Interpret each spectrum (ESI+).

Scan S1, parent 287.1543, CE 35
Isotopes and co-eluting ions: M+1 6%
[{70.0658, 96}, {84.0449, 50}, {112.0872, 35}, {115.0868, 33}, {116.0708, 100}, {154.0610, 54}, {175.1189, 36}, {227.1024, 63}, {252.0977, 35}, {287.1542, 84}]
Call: Small ions: 154.0610 C6H8N3O2+, 116.0708 C5H10NO2+, 115.0868 C5H11N2O+, 112.0872 C5H10N3+, 84.0449 C4H6NO+, 70.0658 C4H8N+. RT 573 s.

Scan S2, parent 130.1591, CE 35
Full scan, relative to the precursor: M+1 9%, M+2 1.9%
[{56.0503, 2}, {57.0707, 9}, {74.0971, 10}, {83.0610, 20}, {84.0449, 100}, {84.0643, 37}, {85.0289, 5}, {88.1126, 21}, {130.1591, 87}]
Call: Composition C8H20N+; not identified further. A better scan would help confirm this. Some main peaks are unassigned, so the spectrum may be mixed. RT 561 s.

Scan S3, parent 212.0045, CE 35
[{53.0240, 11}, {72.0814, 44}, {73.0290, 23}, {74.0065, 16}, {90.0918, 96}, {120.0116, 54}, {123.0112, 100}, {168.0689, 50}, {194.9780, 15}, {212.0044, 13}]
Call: Tentatively 2-amino-3-(carboxymethyldisulfanyl)propanoic acid, NC(CSSCC(=O)O)C(=O)O (C5H9NO4S2, [M+H]+). Estimated probability 0.52. The spectrum may be mixed. RT 562 s.
Structure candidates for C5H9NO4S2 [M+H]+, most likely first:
  2-amino-3-(carboxymethyldisulfanyl)propanoic acid, NC(CSSCC(=O)O)C(=O)O 0.52
  something else 0.48
Assigned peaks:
  m/z 72.0814 C4H10N+
  m/z 73.0290 C3H5O2+
  m/z 74.0065 C2H4NS+
  m/z 120.0116 C3H6NO2S+
  m/z 123.0112 C3H7O3S+
  m/z 194.9780 C5H7O4S2+
  m/z 212.0044 precursor

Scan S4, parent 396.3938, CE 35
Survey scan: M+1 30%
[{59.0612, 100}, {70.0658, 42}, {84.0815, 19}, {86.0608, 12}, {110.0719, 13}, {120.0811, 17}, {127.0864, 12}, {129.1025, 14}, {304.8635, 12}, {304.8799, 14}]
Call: Small ions: 129.1025 C6H13N2O+, 127.0864 C6H11N2O+, 120.0811 C8H10N+, 110.0719 C5H8N3+, 84.0815 C5H10N+, 70.0658 C4H8N+. RT 571 s.

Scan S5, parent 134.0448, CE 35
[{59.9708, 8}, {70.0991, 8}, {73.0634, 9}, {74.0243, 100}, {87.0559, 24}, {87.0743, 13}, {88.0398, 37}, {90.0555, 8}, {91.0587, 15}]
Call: C4H8NO4+; most likely C4H7NO4 as [M+H]+. No structure assigned. Class: Carboxylic acids and derivatives. A better scan would help confirm this. Estimated probability 0.93. RT 573 s.
Structure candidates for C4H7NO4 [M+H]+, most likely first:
  Aspartic acid, NC(CC(=O)O)C(=O)O 0.39
  something else 0.61
Assigned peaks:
  m/z 74.0243 C2H4NO2+
  m/z 88.0398 C3H6NO2+
  m/z 90.0555 C3H8NO2+

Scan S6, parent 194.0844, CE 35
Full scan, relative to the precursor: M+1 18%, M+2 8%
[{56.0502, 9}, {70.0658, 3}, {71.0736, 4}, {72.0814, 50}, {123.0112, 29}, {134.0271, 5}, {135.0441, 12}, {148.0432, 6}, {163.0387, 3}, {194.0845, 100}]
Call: Tentative composition C7H16NO3S+. Estimated probability 0.77. RT 564 s.
Assigned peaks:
  m/z 56.0502 C3H6N+
  m/z 70.0658 C4H8N+
  m/z 72.0814 C4H10N+
  m/z 123.0112 C3H7O3S+
  m/z 134.0271 C4H8NO2S+
  m/z 148.0432 C5H10NO2S+
  m/z 194.0845 precursor

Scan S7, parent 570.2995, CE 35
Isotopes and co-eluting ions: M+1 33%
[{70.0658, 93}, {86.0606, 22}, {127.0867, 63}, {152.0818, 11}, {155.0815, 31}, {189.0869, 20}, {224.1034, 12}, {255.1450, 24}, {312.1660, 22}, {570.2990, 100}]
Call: Small ions: 155.0815 C7H11N2O2+, 152.0818 C7H10N3O+, 127.0867 C6H11N2O+, 86.0606 C4H8NO+, 70.0658 C4H8N+. Candidate ion formulas, none certain: C22H44N5O12+, score 0.12. RT 562 s.

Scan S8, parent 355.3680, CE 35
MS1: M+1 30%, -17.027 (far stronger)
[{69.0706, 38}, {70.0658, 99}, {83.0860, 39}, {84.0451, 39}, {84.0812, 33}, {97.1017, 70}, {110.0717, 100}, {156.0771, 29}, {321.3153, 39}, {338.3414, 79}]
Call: Composition C22H47N2O+; not identified further. Estimated probability 0.90. RT 564 s.
Assigned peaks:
  m/z 69.0706 C5H9+
  m/z 70.0658 C4H8N+
  m/z 83.0860 C6H11+
  m/z 84.0451 C4H6NO+
  m/z 84.0812 C5H10N+
  m/z 97.1017 C7H13+
  m/z 338.3414 C22H44NO+

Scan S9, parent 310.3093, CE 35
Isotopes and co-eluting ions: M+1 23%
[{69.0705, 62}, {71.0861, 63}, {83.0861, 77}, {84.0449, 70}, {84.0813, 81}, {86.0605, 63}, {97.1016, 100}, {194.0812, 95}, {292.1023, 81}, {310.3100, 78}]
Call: Tentative composition C20H40NO+. Estimated probability 0.63. RT 569 s.
Assigned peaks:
  m/z 69.0705 C5H9+
  m/z 71.0861 C5H11+
  m/z 83.0861 C6H11+
  m/z 84.0449 C4H6NO+
  m/z 84.0813 C5H10N+
  m/z 86.0605 C4H8NO+
  m/z 97.1016 C7H13+
  m/z 310.3100 precursor

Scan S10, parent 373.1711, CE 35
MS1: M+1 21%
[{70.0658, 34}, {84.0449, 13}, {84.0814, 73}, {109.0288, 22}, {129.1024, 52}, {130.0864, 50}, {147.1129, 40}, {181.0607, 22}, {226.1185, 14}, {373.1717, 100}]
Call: [M+H-H2O]+ of C15H26N4O8; a weak lead is Glu-Asp-Lys, NCCCCC(NC(=O)C(CC(=O)O)NC(=O)C(N)CCC(=O)O)C(=O)O or something close to it. Estimated probability 0.51. RT 565 s.
Structure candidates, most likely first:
  Glu-Asp-Lys, NCCCCC(NC(=O)C(CC(=O)O)NC(=O)C(N)CCC(=O)O)C(=O)O as [M+H-H2O]+ 0.09
  PyroGlu-Asp-Lys, NCCCCC(NC(=O)C(CC(=O)O)NC(=O)C1CCC(=O)N1)C(=O)O as [M+H]+ 0.07
  something else 0.84
Assigned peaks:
  m/z 70.0658 C4H8N+
  m/z 84.0449 C4H6NO+
  m/z 84.0814 C5H10N+
  m/z 109.0288 C6H5O2+
  m/z 129.1024 C6H13N2O+
  m/z 130.0864 C6H12NO2+
  m/z 147.1129 C6H15N2O2+
  m/z 181.0607 C8H9N2O3+
  m/z 226.1185 C10H16N3O3+
  m/z 373.1717 precursor

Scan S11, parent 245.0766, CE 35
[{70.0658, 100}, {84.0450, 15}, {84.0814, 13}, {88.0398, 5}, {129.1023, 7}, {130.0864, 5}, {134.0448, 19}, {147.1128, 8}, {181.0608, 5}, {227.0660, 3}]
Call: C9H13N2O6+; most likely C9H12N2O6 as [M+H]+. No structure assigned. Estimated probability 0.88. The spectrum may be mixed. RT 575 s.
Structure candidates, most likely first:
  PyroGlu-Asp, O=C(O)CC(NC(=O)C1CCC(=O)N1)C(=O)O as [M+H]+ 0.50
  NC(CCC(=O)O)C(=O)NC(CC(=O)O)C(=O)O as [M+H-H2O]+ 0.04
  something else 0.46
Assigned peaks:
  m/z 70.0658 C4H8N+
  m/z 84.0450 C4H6NO+
  m/z 84.0814 C5H10N+
  m/z 88.0398 C3H6NO2+
  m/z 129.1023 C6H13N2O+
  m/z 130.0864 C6H12NO2+
  m/z 134.0448 C4H8NO4+
  m/z 181.0608 C8H9N2O3+

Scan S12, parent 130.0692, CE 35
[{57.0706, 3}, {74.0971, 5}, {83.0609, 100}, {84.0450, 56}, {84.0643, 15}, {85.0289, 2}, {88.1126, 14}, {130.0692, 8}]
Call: Composition C5H9N2O2+; not identified further. Class: Carboxylic acids and derivatives. What was isolated is the M+1 isotope of that ion. Estimated probability 0.98. The spectrum may be mixed. RT 564 s.

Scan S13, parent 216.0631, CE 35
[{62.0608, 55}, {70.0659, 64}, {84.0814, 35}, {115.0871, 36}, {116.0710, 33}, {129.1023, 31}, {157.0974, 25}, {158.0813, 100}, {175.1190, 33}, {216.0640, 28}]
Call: Composition C5H15NO6P+; not identified further. A better scan would help confirm this. Some main peaks are unassigned, so the spectrum may be mixed. RT 572 s.

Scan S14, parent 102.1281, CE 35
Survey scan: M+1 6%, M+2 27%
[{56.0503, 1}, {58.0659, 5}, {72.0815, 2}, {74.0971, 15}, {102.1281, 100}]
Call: Tentatively Triethylamine, CCN(CC)CC (C6H15N, [M+H]+). Class: Organonitrogen compounds. Estimated probability 0.55. RT 572 s.
Structure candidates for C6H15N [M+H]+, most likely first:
  Triethylamine, CCN(CC)CC 0.55
  something else 0.45
Assigned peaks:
  m/z 58.0659 C3H8N+
  m/z 72.0815 C4H10N+
  m/z 74.0971 C4H12N+
  m/z 102.1281 precursor

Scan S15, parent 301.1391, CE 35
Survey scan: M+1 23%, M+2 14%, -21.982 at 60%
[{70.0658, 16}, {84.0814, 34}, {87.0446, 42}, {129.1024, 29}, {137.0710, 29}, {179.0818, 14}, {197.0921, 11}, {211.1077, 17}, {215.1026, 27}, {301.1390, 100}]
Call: Tentative composition C13H21N2O6+. This spectrum alone may not be enough to confirm it. Estimated probability 0.84. RT 572 s.
Assigned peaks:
  m/z 70.0658 C4H8N+
  m/z 84.0814 C5H10N+
  m/z 87.0446 C4H7O2+
  m/z 129.1024 C6H13N2O+
  m/z 137.0710 C7H9N2O+
  m/z 179.0818 C9H11N2O2+
  m/z 197.0921 C9H13N2O3+
  m/z 211.1077 C10H15N2O3+
  m/z 215.1026 C9H15N2O4+
  m/z 301.1390 precursor

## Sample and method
Species: Bacteroides fragilis
Instrument: Thermo Q-Exactive HF
Preparation in this study: Microbial cells quenched; polyamines Fmoc-derivatized and run on C18 LC-HRMS (positive); polar extracts (MTBE/water) run on ZIC-pHILIC, Q-Exactive HF, 24 h 13C-inulin incubation.
Treatment: 13C-labelled inulin tracer
Method: HILIC-HRMS
Time: 24 h
Strain: ATCC 25285
Material: microbial cells
Data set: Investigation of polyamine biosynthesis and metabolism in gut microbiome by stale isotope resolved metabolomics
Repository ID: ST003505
